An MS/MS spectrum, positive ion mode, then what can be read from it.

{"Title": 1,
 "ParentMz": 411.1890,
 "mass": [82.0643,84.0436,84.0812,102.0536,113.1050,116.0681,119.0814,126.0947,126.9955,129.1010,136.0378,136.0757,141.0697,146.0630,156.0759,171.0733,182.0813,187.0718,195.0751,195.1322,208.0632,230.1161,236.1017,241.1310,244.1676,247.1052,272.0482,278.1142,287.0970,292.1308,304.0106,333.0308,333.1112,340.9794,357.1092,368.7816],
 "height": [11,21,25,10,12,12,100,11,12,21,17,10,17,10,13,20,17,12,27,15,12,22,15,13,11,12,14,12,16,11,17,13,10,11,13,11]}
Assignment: Fragments with one fitting formula: 141.0697 C11H9+, 119.0814 C4H11N2O2+, 84.0812 C5H10N+. Often a marker: 84.0812 (lysine or pipecolate immonium); isomers are possible. Candidate ion formulas, none certain: C19H23N8O3+, score 0.11. Eluted at 1.4 min.

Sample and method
Organism or sample type: Prevotella disiens
Instrument: maXis
Strain: Prevotella disiens DNF00882
Extract: methanol
Medium: fecal culture medium with bile salts
Time: 72 h anaerobic incubation
Material: bacterial culture
Method: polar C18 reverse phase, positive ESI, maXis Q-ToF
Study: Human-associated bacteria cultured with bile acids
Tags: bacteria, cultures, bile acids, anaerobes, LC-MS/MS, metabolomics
